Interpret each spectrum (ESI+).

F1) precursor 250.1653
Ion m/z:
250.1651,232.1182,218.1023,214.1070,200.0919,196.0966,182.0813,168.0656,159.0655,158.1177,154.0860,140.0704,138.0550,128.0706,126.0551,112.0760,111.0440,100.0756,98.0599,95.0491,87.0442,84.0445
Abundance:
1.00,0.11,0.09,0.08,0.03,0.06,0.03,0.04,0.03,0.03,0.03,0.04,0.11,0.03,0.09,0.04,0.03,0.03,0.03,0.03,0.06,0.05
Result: Low-mass fragments fit 158.1177 C8H16NO2+, 100.0756 C5H10NO+, 87.0442 C4H7O2+. No confident formula. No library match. It comes off at 0.7 min.

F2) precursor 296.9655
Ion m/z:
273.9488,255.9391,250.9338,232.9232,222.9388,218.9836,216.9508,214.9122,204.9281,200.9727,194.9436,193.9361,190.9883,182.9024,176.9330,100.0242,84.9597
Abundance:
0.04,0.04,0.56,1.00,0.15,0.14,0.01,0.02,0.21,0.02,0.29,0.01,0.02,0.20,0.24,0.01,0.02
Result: Reads as inorganic or metal-containing ion. Confidence 0.80. It comes off at 0.6 min.

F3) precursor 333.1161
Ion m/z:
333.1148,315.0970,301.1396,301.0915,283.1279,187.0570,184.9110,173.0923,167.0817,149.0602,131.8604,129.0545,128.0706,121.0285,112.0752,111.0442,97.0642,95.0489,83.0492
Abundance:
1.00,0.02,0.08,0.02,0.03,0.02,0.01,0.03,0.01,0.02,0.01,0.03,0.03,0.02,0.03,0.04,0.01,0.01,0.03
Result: Best ion formula, uncertain: C12H22NaO9+. It comes off at 1.5 min.

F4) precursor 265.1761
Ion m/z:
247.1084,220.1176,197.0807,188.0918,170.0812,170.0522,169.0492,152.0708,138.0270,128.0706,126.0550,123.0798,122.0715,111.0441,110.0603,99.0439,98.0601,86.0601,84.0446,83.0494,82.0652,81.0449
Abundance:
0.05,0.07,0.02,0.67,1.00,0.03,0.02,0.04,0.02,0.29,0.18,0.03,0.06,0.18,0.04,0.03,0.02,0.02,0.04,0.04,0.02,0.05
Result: C11H25N2O5+; most likely C11H21NO5 as [M+NH4]+. No structure assigned. Confidence 0.83. It comes off at 1.6 min.
Peaks:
  m/z 81.0449 C4H5N2+
  m/z 111.0441 C6H7O2+
  m/z 126.0550 C6H8NO2+
  m/z 128.0706 C6H10NO2+
  m/z 170.0812 C8H12NO3+ (C3H13NO2 lost)
  m/z 188.0918 C8H14NO4+ (C3H11NO lost)
  m/z 220.1176 C9H18NO5+ (C2H7N lost)

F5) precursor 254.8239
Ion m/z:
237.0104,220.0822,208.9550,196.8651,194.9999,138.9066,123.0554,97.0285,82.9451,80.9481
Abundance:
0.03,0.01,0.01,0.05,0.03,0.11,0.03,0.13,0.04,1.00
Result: Probably not a sample metabolite as such: salt cluster ion, Cl4Na5+. Confidence 0.96. It comes off at 0.7 min.

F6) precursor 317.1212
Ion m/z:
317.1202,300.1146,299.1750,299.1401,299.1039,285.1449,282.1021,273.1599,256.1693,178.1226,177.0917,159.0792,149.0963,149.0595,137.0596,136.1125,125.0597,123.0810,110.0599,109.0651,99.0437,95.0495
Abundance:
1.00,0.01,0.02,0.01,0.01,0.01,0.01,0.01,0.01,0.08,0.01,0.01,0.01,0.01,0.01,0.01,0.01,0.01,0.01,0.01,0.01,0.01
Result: Low-mass fragments fit 149.0963 C10H13O+, 136.1125 C9H14N+, 125.0597 C7H9O2+, 123.0810 C8H11O+, 110.0599 C6H8NO+, 109.0651 C7H9O+, 99.0437 C5H7O2+, 95.0495 C6H7O+. No confident formula. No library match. It comes off at 2.3 min.

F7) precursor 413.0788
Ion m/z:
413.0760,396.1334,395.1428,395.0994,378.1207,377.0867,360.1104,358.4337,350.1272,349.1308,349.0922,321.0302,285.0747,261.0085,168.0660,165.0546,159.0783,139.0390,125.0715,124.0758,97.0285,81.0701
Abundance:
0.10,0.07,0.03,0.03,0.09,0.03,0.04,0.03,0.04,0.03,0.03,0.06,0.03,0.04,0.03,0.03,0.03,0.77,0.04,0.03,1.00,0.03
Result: Low-mass fragments fit 139.0390 C7H7O3+, 97.0285 C5H5O2+. No confident formula. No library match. It comes off at 2.5 min.

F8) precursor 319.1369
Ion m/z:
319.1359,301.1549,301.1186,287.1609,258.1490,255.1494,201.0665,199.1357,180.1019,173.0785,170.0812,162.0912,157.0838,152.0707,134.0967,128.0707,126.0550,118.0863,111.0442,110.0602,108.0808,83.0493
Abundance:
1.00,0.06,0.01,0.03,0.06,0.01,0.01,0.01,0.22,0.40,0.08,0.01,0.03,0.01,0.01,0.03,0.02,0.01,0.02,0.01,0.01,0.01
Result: Mass differences fit C6H10O4 to 173.0785. Low-mass fragments fit 170.0812 C8H12NO3+, 128.0707 C6H10NO2+, 111.0442 C6H7O2+. No confident formula. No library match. It comes off at 2.2 min.

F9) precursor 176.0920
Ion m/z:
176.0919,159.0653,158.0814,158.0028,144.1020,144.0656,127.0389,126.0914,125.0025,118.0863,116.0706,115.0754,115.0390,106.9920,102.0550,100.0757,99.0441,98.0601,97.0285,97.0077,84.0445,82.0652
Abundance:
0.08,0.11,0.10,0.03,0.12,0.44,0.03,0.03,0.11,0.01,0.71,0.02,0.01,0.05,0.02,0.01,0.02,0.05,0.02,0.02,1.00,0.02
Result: Tentatively dimethyl 2-aminopentanedioate, COC(=O)CCC(N)C(=O)OC (C7H13NO4, [M+H]+). Confidence 0.69. It comes off at 1.0 min.
Structure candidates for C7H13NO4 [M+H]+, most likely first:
  0.69 dimethyl 2-aminopentanedioate, COC(=O)CCC(N)C(=O)OC
  0.31 other
Peaks:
  m/z 84.0445 C4H6NO+ (C3H8O3 lost)
  m/z 98.0601 C5H8NO+ (C2H6O3 lost)
  m/z 116.0706 C5H10NO2+ (C2H4O2 lost)
  m/z 144.0656 C6H10NO3+ (CH4O lost)
  m/z 158.0814 C7H12NO3+ (H2O lost)
  m/z 159.0653 C7H11O4+ (NH3 lost)
  m/z 176.0919 precursor

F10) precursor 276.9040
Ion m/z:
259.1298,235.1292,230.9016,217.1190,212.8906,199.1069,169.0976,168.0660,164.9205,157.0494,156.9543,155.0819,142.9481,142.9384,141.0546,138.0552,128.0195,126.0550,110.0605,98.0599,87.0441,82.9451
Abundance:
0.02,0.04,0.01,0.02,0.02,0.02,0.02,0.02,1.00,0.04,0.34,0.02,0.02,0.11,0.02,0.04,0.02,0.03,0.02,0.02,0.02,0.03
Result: Reads as inorganic or metal-containing ion. Confidence 0.80. It comes off at 0.8 min.

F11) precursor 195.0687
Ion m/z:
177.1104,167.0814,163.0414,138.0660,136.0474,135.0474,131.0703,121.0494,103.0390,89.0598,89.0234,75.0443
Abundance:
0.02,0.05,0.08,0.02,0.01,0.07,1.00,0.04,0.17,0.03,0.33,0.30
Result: C7H15O4S+; most likely C7H14O4S as [M+H]+. No structure assigned. Confidence 0.83. It comes off at 2.1 min.
Peaks:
  m/z 75.0443 C3H7O2+
  m/z 89.0234 C3H5O3+
  m/z 103.0390 C4H7O3+ (C3H8OS lost)
  m/z 121.0494 C4H9O4+ (C3H6S lost)
  m/z 131.0703 C6H11O3+ (CH4OS lost)
  m/z 135.0474 C5H11O2S+ (C2H4O2 lost)
  m/z 163.0414 C6H11O3S+ (CH4O lost)

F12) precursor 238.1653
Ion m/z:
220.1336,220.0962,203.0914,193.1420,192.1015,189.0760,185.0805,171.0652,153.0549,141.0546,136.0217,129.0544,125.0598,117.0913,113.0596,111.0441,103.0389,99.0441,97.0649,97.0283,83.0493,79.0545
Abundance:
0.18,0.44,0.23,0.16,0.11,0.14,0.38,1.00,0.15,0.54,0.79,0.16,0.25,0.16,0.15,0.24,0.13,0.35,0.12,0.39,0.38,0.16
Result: Best ion formula, uncertain: C10H24NO5+. This ion alone may not settle the call. It comes off at 1.2 min.

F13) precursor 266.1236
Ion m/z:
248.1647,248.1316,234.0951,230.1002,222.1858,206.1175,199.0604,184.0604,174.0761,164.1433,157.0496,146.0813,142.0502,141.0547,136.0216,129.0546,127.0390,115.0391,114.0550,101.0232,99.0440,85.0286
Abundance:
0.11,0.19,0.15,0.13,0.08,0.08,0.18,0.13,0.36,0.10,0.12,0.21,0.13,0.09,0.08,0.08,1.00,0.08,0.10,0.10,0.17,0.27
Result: Low-mass fragments fit 174.0761 C7H12NO4+, 146.0813 C6H12NO3+, 129.0546 C6H9O3+, 115.0391 C5H7O3+, 114.0550 C5H8NO2+, 101.0232 C4H5O3+, 99.0440 C5H7O2+, 85.0286 C4H5O2+. No confident formula. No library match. It comes off at 2.4 min.

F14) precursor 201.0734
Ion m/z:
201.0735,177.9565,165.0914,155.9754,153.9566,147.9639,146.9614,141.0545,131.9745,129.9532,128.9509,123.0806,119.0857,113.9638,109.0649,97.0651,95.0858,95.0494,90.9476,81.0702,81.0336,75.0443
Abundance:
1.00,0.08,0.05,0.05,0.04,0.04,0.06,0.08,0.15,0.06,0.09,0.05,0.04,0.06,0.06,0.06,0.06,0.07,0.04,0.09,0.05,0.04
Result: Low-mass fragments fit 75.0443 C3H7O2+. No confident formula. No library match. It comes off at 1.5 min.

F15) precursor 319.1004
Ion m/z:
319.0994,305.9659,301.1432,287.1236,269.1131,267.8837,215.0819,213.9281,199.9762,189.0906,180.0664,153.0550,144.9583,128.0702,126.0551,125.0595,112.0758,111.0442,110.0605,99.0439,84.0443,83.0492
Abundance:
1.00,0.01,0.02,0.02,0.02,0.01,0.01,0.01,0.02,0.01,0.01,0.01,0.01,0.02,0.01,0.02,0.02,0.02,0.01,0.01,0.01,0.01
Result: Best ion formula, uncertain: C11H20NaO9+. This ion alone may not settle the call. It comes off at 1.1 min.

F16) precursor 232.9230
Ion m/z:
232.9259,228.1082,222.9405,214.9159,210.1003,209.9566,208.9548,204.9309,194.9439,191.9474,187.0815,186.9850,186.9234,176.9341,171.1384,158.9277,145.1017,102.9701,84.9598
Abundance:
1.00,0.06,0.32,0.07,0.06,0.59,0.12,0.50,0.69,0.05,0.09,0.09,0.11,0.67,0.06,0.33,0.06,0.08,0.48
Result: Reads as inorganic or metal-containing ion. Confidence 0.80. It comes off at 0.6 min.

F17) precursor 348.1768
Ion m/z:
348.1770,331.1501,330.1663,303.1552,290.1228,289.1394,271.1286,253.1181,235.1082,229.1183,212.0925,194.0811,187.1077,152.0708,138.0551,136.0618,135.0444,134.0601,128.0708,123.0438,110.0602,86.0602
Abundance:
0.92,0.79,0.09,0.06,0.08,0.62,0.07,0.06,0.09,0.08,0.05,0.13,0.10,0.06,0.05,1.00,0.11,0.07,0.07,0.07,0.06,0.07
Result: Best ion formula, uncertain: C14H26N3O7+. Confidence 0.52. It comes off at 0.9 min.
Peaks:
  m/z 86.0602 C4H8NO+
  m/z 110.0602 C6H8NO+
  m/z 123.0438 C7H7O2+
  m/z 128.0708 C6H10NO2+
  m/z 134.0601 C8H8NO+
  m/z 135.0444 C8H7O2+
  m/z 138.0551 C7H8NO2+
  m/z 152.0708 C8H10NO2+
  m/z 187.1077 C8H15N2O3+
  m/z 212.0925 C10H14NO4+
  m/z 229.1183 C10H17N2O4+
  m/z 235.1082 C12H15N2O3+
  m/z 253.1181 C12H17N2O4+ (C2H9NO3 lost)
  m/z 271.1286 C12H19N2O5+ (C2H7NO2 lost)
  m/z 289.1394 C12H21N2O6+ (C2H5NO lost)
  m/z 290.1228 C12H20NO7+ (C2H6N2 lost)
  m/z 303.1552 C13H23N2O6+ (CH3NO lost)
  m/z 330.1663 C14H24N3O6+ (H2O lost)
  m/z 331.1501 C14H23N2O7+ (NH3 lost)
  m/z 348.1770 precursor

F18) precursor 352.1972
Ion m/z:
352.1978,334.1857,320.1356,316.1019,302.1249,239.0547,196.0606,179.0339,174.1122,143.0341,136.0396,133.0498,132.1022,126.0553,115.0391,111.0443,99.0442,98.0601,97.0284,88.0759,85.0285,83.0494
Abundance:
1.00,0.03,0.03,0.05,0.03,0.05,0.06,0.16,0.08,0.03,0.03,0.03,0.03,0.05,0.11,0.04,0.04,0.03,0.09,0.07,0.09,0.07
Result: Best ion formula, uncertain: C15H30NO8+. Confidence 0.88. It comes off at 1.0 min.
Peaks:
  m/z 83.0494 C5H7O+
  m/z 85.0285 C4H5O2+
  m/z 88.0759 C4H10NO+
  m/z 97.0284 C5H5O2+
  m/z 98.0601 C5H8NO+
  m/z 99.0442 C5H7O2+
  m/z 111.0443 C6H7O2+
  m/z 115.0391 C5H7O3+
  m/z 126.0553 C6H8NO2+
  m/z 132.1022 C6H14NO2+
  m/z 133.0498 C5H9O4+
  m/z 136.0396 C7H6NO2+
  m/z 143.0341 C6H7O4+
  m/z 174.1122 C8H16NO3+
  m/z 179.0339 C9H7O4+
  m/z 334.1857 C15H28NO7+ (H2O lost)
  m/z 352.1978 precursor

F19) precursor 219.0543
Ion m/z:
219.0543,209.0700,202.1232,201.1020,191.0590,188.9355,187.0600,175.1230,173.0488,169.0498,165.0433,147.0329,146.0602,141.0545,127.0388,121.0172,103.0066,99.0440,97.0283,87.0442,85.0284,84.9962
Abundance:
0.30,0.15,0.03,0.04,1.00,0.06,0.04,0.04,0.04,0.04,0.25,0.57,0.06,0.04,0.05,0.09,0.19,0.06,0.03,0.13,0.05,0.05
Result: Probably not a sample metabolite as such: calcium adduct ion, CaC7H15O5+. Confidence 0.77. It comes off at 2.4 min.

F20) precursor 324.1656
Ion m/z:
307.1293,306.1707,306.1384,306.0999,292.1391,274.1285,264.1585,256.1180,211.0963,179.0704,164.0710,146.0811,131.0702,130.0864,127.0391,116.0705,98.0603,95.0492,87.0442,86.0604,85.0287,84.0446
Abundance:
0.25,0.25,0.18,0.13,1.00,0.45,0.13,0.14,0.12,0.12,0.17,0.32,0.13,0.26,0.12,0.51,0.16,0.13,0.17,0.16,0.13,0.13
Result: Best ion formula, uncertain: C13H26NO8+. Confidence 0.67. It comes off at 2.1 min.
Peaks:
  m/z 84.0446 C4H6NO+
  m/z 85.0287 C4H5O2+
  m/z 86.0604 C4H8NO+
  m/z 87.0442 C4H7O2+
  m/z 95.0492 C6H7O+
  m/z 98.0603 C5H8NO+
  m/z 116.0705 C5H10NO2+
  m/z 127.0391 C6H7O3+
  m/z 130.0864 C6H12NO2+
  m/z 131.0702 C6H11O3+
  m/z 146.0811 C6H12NO3+
  m/z 164.0710 C9H10NO2+
  m/z 179.0704 C10H11O3+
  m/z 211.0963 C11H15O4+
  m/z 256.1180 C12H18NO5+ (CH8O3 lost)
  m/z 274.1285 C12H20NO6+ (CH6O2 lost)
  m/z 292.1391 C12H22NO7+ (CH4O lost)

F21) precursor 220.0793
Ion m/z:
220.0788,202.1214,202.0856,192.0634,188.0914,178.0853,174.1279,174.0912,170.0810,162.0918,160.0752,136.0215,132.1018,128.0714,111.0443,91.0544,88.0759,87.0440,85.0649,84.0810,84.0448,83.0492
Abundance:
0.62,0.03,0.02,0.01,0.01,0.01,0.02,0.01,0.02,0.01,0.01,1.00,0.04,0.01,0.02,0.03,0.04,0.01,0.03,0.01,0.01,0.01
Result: Tentative formulas, best first: C12H14NOS+, score 0.87. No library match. It comes off at 2.3 min.

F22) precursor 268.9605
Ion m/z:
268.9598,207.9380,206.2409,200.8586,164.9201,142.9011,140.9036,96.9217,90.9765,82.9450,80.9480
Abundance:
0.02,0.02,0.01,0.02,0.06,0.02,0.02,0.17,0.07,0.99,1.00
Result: Reads as inorganic or metal-containing ion. Confidence 0.80. It comes off at 0.6 min.

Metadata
Source given for the study: environmental samples
MS platform: Q Exactive
Preparation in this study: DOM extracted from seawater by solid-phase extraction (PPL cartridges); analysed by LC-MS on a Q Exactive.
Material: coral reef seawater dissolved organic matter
Extract: solid-phase extraction (PPL)
Method: Q Exactive LC-MS
Setting: coral reef
Study: DOM - Curacao Coral Reef
Keywords: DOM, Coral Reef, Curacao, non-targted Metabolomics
